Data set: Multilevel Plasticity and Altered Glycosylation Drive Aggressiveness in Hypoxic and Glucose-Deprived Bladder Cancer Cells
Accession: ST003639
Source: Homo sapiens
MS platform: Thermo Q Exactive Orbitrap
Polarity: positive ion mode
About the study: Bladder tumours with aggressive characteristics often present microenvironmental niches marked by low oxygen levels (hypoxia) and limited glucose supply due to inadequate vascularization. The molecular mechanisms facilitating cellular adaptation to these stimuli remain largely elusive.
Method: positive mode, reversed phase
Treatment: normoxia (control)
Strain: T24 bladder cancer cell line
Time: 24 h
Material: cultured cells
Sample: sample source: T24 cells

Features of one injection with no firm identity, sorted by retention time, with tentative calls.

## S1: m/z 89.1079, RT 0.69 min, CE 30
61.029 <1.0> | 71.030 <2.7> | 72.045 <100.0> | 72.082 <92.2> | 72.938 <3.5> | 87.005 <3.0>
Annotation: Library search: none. No confident formula. Losses from the precursor: NH3 to 72.082. By mass alone: 72.082 C4H10N+. The spectrum may be mixed.

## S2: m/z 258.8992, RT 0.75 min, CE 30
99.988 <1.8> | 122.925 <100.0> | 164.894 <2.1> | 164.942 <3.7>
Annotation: Likely inorganic or metal-containing ion. Estimated probability 0.65.

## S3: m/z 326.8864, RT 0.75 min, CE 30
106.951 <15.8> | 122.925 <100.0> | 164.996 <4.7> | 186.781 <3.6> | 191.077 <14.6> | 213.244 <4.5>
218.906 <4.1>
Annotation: Likely inorganic or metal-containing ion. Estimated probability 0.80.

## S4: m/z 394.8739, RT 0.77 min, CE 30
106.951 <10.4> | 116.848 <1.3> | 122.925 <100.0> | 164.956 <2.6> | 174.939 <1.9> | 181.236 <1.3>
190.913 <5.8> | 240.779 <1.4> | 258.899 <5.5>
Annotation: Likely inorganic or metal-containing ion. Estimated probability 0.80.

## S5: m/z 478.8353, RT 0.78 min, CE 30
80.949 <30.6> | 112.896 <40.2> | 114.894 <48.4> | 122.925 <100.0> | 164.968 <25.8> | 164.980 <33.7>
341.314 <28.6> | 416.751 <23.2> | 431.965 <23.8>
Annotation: Likely inorganic or metal-containing ion. Estimated probability 0.65.

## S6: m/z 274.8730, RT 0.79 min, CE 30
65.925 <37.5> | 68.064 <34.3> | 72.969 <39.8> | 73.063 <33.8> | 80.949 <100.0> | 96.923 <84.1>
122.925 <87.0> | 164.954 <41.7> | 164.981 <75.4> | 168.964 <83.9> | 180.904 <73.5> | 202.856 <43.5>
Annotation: Likely inorganic or metal-containing ion. Estimated probability 0.65.

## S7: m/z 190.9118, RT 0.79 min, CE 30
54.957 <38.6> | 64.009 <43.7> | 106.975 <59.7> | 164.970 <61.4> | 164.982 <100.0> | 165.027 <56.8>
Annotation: Likely inorganic or metal-containing ion. Estimated probability 0.65.

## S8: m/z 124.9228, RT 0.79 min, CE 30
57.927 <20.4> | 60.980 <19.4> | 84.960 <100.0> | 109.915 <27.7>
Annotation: Likely inorganic or metal-containing ion. Estimated probability 0.65.

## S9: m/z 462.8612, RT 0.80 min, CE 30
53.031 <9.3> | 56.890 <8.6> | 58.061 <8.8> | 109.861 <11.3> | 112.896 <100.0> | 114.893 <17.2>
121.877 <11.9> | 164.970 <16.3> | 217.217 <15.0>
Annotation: Likely inorganic or metal-containing ion. Estimated probability 0.65.

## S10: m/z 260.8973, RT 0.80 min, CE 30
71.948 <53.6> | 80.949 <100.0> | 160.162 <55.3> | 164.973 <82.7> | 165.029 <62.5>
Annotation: Likely inorganic or metal-containing ion. Estimated probability 0.65.

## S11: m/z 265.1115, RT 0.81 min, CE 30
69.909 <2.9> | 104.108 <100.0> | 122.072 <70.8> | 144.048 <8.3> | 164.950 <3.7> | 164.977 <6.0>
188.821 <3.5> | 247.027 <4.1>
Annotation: Fragment formulas: 144.048 C6H10NOS+, 122.072 C6H8N3+. Ion formula C12H17N4OS+; adduct and structure open.

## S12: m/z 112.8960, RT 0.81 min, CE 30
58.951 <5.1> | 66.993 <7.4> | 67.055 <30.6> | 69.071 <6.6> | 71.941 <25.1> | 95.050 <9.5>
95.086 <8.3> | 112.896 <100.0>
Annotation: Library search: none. No confident formula.

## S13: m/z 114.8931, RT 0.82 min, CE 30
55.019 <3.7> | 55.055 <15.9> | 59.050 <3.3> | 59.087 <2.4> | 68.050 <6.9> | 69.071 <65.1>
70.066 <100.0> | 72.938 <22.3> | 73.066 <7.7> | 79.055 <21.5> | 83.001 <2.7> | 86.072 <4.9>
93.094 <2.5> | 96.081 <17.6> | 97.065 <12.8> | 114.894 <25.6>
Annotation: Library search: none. No confident formula.

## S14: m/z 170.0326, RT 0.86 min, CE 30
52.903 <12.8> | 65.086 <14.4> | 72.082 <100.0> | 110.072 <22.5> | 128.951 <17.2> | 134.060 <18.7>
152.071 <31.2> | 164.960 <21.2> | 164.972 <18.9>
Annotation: Ion formula C4H9KN3O2+; adduct and structure open. Another ion of the same compound would help confirm this.

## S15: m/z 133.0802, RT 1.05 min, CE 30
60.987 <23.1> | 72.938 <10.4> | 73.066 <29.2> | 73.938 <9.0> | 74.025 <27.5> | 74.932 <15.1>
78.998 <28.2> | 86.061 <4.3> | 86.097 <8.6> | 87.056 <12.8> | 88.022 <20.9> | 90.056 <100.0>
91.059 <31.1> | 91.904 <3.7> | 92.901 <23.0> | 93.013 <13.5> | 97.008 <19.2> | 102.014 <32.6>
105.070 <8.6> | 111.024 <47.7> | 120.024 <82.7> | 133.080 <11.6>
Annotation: Ion formula C4H10N3O2+; adduct and structure open. What was isolated is the M+1 isotope of that ion. The spectrum may be mixed.

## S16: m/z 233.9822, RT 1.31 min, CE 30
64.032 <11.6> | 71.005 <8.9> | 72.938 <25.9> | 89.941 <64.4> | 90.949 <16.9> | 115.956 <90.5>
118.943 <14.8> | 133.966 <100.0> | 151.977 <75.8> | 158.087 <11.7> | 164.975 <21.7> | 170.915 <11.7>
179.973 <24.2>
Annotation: Likely inorganic or metal-containing ion. Estimated probability 0.65.

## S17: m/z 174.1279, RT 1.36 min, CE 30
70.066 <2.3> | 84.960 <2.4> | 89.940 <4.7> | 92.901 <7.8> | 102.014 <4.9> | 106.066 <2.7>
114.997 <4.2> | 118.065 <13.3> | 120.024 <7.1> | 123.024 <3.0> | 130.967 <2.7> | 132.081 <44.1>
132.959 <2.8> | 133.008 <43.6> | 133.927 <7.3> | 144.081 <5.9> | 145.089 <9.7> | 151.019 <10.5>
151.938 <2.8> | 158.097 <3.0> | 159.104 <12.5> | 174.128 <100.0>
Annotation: Assigned ions: 158.097 C11H12N+, 144.081 C10H10N+, 132.081 C9H10N+, 118.065 C8H8N+, 106.066 C7H8N+, 70.066 C4H8N+. [M+H]+ of C12H15N, probably 2,2,4-Trimethyl-1,2-dihydroquinoline, CC1=CC(C)(C)Nc2ccccc21.

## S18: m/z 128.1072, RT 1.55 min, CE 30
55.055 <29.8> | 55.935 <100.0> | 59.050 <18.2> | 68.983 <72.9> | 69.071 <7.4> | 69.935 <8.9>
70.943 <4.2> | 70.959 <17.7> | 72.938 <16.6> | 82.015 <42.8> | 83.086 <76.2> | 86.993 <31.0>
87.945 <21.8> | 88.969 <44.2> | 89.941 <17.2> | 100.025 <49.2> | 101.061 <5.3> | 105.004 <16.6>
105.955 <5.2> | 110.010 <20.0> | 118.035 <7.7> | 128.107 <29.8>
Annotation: Tentative composition C7H14NO+. The call may need more than this one scan. Much of the strong signal is not assigned to this ion. The spectrum may be mixed.

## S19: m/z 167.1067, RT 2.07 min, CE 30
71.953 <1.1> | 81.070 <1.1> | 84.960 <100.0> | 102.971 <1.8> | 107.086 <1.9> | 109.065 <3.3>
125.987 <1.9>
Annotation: Tentative composition C10H15O2+. The call may need more than this one scan. Much of the strong signal is not assigned to this ion. The spectrum may be mixed.

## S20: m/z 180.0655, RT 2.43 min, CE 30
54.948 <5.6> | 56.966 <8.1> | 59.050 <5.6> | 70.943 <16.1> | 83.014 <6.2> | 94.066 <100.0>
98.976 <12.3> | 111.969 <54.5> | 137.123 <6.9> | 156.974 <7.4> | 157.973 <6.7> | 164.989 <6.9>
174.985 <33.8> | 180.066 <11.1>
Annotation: Fragment formulas: 94.066 C6H8N+, 83.014 C4H3O2+, 59.050 C3H7O+. [M+H]+ of C9H9NO3, probably 4-Acetamidobenzoic acid, CC(=O)Nc1ccc(C(=O)O)cc1. Much of the strong signal is not assigned to this ion.

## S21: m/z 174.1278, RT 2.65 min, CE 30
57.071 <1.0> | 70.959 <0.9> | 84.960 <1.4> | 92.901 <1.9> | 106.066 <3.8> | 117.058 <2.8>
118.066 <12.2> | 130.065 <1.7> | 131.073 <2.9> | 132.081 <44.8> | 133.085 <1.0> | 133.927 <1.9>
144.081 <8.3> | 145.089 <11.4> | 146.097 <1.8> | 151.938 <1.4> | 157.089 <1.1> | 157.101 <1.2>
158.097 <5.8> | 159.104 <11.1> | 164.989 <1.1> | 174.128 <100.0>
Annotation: Peaks explained: 158.097 C11H12N+, 144.081 C10H10N+, 132.081 C9H10N+, 118.066 C8H8N+. [M+H]+ of C12H15N, probably 2,2,4-Trimethyl-1,2-dihydroquinoline, CC1=CC(C)(C)Nc2ccccc21. Estimated probability 0.88.
Structure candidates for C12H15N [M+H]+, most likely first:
2,2,4-Trimethyl-1,2-dihydroquinoline, CC1=CC(C)(C)Nc2ccccc21, p=88%
something else, p=12%

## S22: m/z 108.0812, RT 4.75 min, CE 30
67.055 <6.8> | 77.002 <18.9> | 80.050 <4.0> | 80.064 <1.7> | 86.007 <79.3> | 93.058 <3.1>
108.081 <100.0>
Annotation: Tentative composition C7H10N+. The call may need more than this one scan.
